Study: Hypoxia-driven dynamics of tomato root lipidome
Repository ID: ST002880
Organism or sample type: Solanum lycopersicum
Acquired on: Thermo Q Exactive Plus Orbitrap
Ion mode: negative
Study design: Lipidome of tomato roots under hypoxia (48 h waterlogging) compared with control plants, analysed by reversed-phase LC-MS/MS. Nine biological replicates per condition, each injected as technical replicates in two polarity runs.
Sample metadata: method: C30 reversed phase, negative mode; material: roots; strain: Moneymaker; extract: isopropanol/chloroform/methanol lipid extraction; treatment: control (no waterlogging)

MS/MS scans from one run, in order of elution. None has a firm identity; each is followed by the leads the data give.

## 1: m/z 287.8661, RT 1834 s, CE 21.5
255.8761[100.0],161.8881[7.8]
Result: Likely inorganic or metal-containing ion. This scan alone may not settle the call.

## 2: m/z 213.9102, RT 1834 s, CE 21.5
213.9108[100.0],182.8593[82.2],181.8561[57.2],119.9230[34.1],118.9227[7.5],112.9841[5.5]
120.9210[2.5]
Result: Likely inorganic or metal-containing ion.

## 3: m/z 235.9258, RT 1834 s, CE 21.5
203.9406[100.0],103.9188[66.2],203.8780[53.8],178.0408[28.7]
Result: Likely inorganic or metal-containing ion.

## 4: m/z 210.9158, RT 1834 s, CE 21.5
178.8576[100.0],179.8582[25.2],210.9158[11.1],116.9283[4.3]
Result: Likely inorganic or metal-containing ion. The spectrum may be mixed.

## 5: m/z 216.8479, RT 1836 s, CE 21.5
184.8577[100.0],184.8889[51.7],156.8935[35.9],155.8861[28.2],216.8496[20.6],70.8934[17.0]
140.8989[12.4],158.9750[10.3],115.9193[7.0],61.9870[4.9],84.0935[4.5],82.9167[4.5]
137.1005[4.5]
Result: Likely inorganic or metal-containing ion. The spectrum may be mixed.

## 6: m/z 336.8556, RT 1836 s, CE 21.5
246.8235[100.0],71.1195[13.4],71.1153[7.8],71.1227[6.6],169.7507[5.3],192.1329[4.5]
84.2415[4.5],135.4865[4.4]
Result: Likely inorganic or metal-containing ion. This scan alone may not settle the call.

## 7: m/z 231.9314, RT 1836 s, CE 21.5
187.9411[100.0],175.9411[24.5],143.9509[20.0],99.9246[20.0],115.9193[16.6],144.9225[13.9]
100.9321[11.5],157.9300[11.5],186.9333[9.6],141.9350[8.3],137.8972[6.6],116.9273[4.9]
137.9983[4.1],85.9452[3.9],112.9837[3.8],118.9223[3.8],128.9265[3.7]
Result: Likely inorganic or metal-containing ion.

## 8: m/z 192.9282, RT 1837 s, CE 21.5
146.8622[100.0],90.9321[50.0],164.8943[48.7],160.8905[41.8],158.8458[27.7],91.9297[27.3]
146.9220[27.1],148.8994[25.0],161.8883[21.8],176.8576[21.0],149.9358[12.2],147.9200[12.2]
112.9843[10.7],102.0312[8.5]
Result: Likely inorganic or metal-containing ion. The spectrum may be mixed.

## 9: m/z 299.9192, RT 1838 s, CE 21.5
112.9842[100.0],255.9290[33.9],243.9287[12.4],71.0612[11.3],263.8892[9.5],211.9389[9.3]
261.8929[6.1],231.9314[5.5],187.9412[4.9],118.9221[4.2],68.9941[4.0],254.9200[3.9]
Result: Likely inorganic or metal-containing ion.

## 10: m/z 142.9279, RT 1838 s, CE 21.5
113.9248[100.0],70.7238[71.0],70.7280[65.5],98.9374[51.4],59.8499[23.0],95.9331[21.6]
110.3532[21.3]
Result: Likely inorganic or metal-containing ion. This scan alone may not settle the call.

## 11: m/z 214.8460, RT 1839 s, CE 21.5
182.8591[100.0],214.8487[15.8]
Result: Likely inorganic or metal-containing ion. This scan alone may not settle the call. The spectrum may be mixed.

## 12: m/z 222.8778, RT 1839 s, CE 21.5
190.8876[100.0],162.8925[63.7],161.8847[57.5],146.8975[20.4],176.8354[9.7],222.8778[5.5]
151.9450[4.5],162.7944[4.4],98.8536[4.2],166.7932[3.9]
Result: Likely inorganic or metal-containing ion.

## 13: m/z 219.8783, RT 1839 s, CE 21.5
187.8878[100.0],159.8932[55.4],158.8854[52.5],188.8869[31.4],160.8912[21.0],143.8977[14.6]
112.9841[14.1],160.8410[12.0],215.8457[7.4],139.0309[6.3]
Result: Likely inorganic or metal-containing ion.

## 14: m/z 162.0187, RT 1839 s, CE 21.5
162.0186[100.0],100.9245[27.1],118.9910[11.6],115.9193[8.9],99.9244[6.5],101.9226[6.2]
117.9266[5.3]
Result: Likely inorganic or metal-containing ion.

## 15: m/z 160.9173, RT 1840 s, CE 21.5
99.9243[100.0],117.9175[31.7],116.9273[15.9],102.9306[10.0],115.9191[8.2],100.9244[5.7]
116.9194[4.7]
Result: Likely inorganic or metal-containing ion. The spectrum may be mixed.

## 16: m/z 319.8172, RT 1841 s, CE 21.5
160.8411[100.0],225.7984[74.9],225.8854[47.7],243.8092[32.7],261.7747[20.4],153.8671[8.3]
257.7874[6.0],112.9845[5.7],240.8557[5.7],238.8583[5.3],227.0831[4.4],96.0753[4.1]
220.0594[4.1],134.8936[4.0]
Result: Likely inorganic or metal-containing ion.

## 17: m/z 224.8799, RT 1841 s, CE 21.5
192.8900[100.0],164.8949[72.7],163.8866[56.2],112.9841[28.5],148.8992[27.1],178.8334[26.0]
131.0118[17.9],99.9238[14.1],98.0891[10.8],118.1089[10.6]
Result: Likely inorganic or metal-containing ion.

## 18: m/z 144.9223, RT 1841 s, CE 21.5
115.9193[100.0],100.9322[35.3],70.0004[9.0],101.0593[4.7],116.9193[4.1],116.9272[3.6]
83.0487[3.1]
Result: Likely inorganic or metal-containing ion.

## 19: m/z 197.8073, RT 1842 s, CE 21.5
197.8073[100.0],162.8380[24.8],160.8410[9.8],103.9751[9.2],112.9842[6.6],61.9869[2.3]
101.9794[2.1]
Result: Likely inorganic or metal-containing ion.

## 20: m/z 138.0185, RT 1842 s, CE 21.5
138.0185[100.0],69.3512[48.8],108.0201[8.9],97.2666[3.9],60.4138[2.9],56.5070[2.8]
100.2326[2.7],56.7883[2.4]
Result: Likely inorganic or metal-containing ion. This scan alone may not settle the call.

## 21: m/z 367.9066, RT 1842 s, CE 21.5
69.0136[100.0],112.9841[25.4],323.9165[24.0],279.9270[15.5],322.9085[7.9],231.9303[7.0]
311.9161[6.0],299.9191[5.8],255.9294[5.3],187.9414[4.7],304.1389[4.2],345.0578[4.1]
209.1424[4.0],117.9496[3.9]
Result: Likely inorganic or metal-containing ion. This scan alone may not settle the call.

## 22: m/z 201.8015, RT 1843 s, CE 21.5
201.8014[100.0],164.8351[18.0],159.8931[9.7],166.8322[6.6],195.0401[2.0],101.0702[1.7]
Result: Likely inorganic or metal-containing ion.
